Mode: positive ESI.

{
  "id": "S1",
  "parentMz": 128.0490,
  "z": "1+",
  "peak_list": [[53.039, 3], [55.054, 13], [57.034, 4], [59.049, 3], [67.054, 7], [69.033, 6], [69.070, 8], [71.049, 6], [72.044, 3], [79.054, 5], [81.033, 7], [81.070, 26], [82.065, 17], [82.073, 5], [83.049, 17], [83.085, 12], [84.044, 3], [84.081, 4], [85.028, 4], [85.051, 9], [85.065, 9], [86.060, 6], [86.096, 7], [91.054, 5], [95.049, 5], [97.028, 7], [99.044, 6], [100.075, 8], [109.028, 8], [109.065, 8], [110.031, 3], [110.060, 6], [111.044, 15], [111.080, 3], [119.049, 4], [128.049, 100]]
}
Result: Ion formula C9H6N+; adduct and structure open. This ion alone may not settle the call. RT 72 s.

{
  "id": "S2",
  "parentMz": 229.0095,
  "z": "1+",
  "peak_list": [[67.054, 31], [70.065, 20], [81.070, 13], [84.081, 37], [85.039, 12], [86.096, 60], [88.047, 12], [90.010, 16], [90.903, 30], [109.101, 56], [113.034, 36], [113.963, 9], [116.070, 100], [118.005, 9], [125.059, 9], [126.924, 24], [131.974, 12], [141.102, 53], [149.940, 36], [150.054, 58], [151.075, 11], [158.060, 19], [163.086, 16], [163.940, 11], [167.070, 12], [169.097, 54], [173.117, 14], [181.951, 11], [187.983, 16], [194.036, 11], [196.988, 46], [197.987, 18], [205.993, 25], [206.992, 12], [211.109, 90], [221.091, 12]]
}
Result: Unknown. RT 74 s.

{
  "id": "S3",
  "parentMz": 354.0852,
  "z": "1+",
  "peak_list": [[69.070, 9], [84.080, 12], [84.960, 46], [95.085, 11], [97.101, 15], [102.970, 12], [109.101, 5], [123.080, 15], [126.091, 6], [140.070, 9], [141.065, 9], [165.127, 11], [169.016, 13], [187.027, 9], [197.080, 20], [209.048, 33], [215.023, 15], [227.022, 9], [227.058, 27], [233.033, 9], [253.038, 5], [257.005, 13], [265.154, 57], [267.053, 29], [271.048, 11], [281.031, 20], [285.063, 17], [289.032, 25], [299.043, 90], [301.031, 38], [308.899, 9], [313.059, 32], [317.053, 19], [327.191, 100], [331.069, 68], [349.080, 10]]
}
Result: Fragments with one fitting formula: 141.065 C6H9N2O2+, 140.070 C7H10NO2+, 126.091 C7H12NO+, 123.080 C8H11O+, 109.101 C8H13+, 97.101 C7H13+, 95.085 C7H11+, 84.080 C5H10N+, 69.070 C5H9+. RT 128 s.

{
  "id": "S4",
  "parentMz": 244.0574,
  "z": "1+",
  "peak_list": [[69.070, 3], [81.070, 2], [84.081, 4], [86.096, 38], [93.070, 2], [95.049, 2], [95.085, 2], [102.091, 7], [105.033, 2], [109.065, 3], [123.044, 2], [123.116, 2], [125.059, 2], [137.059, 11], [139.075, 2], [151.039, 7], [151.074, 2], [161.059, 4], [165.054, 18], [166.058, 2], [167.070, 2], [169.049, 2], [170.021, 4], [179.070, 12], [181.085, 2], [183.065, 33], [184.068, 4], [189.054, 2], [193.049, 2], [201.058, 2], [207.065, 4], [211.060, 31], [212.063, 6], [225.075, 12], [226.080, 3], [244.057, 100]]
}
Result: Ion formula C11H11NNaO4+; adduct and structure open. This ion alone may not settle the call. RT 138 s.

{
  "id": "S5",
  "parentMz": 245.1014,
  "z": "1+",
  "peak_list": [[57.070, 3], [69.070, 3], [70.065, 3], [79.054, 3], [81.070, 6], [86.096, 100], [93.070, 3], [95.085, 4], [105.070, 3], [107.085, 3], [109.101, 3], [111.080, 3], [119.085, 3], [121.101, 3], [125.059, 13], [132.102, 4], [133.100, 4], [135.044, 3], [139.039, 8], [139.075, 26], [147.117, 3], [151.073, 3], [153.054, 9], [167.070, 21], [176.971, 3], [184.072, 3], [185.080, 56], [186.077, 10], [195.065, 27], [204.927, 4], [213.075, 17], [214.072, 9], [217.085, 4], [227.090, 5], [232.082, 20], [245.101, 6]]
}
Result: Losses from the precursor: CH4O to 213.075, C2H4O2 to 185.080. Fragments with one fitting formula: 167.070 C9H11O3+, 153.054 C8H9O3+, 139.039 C7H7O3+, 125.059 C7H9O2+, 86.096 C5H12N+, 81.070 C6H9+. RT 148 s.

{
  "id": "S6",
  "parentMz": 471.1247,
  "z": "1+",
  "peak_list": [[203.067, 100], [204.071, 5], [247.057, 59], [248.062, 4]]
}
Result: Tentative composition C22H24NaO10+. This ion alone may not settle the call. Confidence 0.53. RT 158 s.
Peak assignments: m/z 247.057 C11H12NaO5+ | m/z 203.067 C10H12NaO3+

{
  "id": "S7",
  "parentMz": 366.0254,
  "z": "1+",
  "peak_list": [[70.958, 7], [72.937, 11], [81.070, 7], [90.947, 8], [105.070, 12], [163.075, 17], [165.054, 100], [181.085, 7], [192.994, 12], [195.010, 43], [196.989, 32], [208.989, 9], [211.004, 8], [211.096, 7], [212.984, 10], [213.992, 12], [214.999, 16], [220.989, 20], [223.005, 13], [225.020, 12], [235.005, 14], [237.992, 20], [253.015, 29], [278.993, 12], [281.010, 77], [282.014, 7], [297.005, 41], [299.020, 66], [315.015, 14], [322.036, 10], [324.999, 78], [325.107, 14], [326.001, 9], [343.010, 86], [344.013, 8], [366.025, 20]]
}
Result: Fragments with one fitting formula: 105.070 C8H9+, 81.070 C6H9+. RT 183 s.

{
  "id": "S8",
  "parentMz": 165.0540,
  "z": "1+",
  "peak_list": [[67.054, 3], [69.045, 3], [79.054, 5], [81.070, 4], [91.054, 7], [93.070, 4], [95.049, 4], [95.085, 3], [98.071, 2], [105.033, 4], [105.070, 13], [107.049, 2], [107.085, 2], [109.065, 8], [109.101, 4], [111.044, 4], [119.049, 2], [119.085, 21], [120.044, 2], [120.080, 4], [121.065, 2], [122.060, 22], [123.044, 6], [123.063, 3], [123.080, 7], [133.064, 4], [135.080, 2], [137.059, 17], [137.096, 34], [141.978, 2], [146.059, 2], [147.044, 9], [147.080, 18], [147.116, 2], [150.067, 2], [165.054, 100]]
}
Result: Losses from the precursor: H2O to 147.044, CO to 137.059, C2H2O to 123.044, C2H2O3 to 91.054. Fragments with one fitting formula: 137.059 C8H9O2+, 123.044 C7H7O2+, 121.065 C8H9O+, 111.044 C6H7O2+, 109.065 C7H9O+, 107.049 C7H7O+, 105.070 C8H9+, 98.071 C4H8N3+, 95.049 C6H7O+, 93.070 C7H9+, 91.054 C7H7+, 81.070 C6H9+, 79.054 C6H7+, 69.045 C3H5N2+, 67.054 C5H7+. Commonly read as 91.054 (benzyl or tropylium), though other structures fit. RT 185 s.

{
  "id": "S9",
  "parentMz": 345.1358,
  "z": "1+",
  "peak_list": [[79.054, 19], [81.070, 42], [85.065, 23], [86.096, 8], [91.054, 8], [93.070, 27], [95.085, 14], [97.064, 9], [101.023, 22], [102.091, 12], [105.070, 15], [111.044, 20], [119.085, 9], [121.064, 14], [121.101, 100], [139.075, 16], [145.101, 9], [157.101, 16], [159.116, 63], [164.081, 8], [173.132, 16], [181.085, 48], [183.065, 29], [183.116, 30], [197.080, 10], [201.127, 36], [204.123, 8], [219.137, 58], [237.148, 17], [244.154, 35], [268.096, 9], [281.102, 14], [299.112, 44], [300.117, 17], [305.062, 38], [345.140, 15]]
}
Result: Fragments with one fitting formula: 173.132 C13H17+, 159.116 C12H15+, 157.101 C12H13+, 145.101 C11H13+, 139.075 C8H11O2+, 121.064 C8H9O+, 119.085 C9H11+, 111.044 C6H7O2+, 105.070 C8H9+, 102.091 C5H12NO+, 101.023 C4H5O3+, 97.064 C6H9O+, 95.085 C7H11+, 93.070 C7H9+, 91.054 C7H7+, 86.096 C5H12N+, 85.065 C5H9O+, 81.070 C6H9+, 79.054 C6H7+. RT 190 s.

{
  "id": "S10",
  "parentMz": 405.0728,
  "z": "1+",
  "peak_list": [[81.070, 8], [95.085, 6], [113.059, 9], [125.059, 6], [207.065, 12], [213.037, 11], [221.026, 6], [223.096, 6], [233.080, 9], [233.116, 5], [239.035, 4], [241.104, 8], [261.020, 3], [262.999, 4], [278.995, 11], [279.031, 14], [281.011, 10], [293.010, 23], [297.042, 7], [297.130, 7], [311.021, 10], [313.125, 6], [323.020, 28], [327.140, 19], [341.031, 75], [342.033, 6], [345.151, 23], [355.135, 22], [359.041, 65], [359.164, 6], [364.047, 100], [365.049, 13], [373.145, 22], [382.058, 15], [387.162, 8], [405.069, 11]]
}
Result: Fragments with one fitting formula: 125.059 C7H9O2+, 113.059 C6H9O2+, 95.085 C7H11+, 81.070 C6H9+. RT 192 s.

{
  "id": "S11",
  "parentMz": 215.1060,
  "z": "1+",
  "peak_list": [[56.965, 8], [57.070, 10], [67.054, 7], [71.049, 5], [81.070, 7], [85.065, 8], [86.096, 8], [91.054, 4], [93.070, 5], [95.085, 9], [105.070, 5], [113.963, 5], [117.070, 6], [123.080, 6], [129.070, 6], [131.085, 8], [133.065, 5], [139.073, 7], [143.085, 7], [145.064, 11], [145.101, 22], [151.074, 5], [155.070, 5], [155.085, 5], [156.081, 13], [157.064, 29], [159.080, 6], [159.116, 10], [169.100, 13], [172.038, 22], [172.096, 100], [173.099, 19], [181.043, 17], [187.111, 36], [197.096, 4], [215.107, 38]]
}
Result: Tentative composition C14H15O2+. RT 195 s.

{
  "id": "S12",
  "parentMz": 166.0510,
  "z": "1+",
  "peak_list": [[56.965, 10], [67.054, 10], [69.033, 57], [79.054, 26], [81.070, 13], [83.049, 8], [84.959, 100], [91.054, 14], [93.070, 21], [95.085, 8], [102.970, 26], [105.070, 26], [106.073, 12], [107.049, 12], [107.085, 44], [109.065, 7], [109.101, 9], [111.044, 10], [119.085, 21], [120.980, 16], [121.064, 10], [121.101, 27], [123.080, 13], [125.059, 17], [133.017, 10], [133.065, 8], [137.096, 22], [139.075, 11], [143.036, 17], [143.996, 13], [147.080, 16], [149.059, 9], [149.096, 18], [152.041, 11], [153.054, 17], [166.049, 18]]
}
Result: Fragments with one fitting formula: 111.044 C6H7O2+, 107.049 C7H7O+, 91.054 C7H7+, 83.049 C5H7O+, 79.054 C6H7+, 69.033 C4H5O+, 67.054 C5H7+. RT 199 s.

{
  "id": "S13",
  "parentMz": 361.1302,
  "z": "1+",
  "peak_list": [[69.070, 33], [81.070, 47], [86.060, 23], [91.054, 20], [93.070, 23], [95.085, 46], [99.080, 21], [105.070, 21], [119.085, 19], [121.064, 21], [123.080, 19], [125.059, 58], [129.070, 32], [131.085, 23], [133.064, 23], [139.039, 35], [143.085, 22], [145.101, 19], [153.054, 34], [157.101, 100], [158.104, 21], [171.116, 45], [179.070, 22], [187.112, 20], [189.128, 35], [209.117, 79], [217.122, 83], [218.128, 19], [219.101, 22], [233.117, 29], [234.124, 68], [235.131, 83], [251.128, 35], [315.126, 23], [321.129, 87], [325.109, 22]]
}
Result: Losses from the precursor: 2 H2O to 325.109. Fragments with one fitting formula: 171.116 C13H15+, 157.101 C12H13+, 153.054 C8H9O3+, 145.101 C11H13+, 143.085 C11H11+, 139.039 C7H7O3+, 131.085 C10H11+, 129.070 C10H9+, 125.059 C7H9O2+, 123.080 C8H11O+, 121.064 C8H9O+, 119.085 C9H11+, 105.070 C8H9+, 99.080 C6H11O+, 95.085 C7H11+, 93.070 C7H9+, 91.054 C7H7+, 86.060 C4H8NO+, 81.070 C6H9+, 69.070 C5H9+. Commonly read as 91.054 (benzyl or tropylium), though other structures fit. RT 201 s.

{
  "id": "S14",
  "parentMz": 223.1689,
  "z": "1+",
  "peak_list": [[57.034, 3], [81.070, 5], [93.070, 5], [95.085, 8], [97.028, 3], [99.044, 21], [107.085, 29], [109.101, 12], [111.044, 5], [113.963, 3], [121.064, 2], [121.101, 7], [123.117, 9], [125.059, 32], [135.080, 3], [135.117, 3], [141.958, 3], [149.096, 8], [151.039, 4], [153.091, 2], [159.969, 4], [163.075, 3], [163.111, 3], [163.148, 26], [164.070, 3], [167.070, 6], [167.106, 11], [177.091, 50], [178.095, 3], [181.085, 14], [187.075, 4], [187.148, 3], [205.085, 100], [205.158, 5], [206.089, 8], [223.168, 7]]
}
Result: Tentative composition C14H23O2+. Some main peaks are unassigned, so the spectrum may be mixed. RT 205 s.

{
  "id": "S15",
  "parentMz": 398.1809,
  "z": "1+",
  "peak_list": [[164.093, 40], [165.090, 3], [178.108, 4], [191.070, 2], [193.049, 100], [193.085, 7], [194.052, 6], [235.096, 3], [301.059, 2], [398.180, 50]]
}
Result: Formula candidates: C20H24N5O4+ 0.67. If right, neutral C20H23N5O4, [M+H]+. If C20H24N5O4+: main product ions: 193.085 C11H13O3+, 193.049 C10H9O4+, 164.093 C7H10N5+. RT 211 s.

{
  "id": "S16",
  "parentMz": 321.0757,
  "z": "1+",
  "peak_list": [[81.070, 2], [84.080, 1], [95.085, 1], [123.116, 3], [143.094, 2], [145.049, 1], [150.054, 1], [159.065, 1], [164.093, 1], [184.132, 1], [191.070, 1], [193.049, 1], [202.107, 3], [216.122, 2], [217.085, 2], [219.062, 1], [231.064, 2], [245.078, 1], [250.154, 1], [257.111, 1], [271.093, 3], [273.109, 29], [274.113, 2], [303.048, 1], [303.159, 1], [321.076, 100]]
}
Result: Likely formula C14H18O5S ([M+Na]+, ion C14H18NaO5S+). This ion alone may not settle the call. Confidence 0.79. RT 212 s.
Peak assignments: m/z 321.076 precursor | m/z 273.109 C14H18NaO4+ | m/z 271.093 C14H16NaO4+ | m/z 245.078 C12H14NaO4+ | m/z 231.064 C13H11O4+ | m/z 217.085 C13H13O3+ | m/z 123.116 C9H15+ | m/z 81.070 C6H9+

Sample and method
Organism or sample type: Alternaria
Mass spectrometer: Q Exactive
Study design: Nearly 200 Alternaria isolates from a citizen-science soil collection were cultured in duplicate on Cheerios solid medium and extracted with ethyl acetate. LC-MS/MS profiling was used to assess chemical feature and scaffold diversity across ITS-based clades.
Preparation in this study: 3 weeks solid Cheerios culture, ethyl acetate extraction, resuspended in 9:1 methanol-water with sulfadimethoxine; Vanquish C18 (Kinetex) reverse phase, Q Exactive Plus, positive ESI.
Material: fungal culture extract
Extract: ethyl acetate
Method: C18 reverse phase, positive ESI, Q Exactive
Time: 3 weeks
Title: Chemical and Genetic Fungal Diversity
Accession: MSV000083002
